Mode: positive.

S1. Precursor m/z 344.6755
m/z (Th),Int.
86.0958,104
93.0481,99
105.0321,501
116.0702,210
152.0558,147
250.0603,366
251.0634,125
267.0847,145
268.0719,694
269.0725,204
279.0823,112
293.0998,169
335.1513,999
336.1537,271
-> Fragments with one fitting formula: 116.0702 C5H10NO2+, 86.0958 C5H12N+. No confident formula. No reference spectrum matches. RT = 5.6 min

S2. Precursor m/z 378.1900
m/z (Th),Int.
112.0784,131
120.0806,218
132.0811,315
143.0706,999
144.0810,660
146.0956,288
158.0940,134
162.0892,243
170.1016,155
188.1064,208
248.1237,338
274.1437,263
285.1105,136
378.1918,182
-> Likely C=C(C)C(=O)OCC(O)CN(CC(O)COC(=O)C(=C)C)c1ccccc1 (C20H27NO6, [M+H]+). Confidence 0.79. RT = 5.7 min.
Peak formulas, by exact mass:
  120.0806 = C8H10N+
  132.0811 = C9H10N+
  143.0706 = C7H11O3+ from *CC(O)COC(=O)C(=C)C
  144.0810 = C10H10N+
  146.0956 = C10H12N+
  188.1064 = C12H14NO+
  274.1437 = C16H20NO3+
  285.1105 = C17H17O4+
  378.1918 = C20H28NO6+ (precursor)
Chance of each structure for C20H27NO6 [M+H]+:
  C=C(C)C(=O)OCC(O)CN(CC(O)COC(=O)C(=C)C)c1ccccc1: 0.79
  other: 0.21

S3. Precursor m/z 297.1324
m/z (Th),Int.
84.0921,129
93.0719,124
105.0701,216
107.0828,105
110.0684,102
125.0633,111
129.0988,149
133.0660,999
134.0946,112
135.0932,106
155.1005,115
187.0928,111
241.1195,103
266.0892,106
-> Precursor loses CH5N to 266.0892. No confident formula. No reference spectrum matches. RT = 5.6 min

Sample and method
Source given for the study: environmental samples
Acquired on: maXis
Study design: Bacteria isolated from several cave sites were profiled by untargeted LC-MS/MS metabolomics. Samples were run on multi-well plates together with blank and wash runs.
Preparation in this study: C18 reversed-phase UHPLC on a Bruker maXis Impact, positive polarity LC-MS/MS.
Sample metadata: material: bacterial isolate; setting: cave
Study: Cave Bacteria Metabolic Profiling
Tags: Cave Bacteria
Accession: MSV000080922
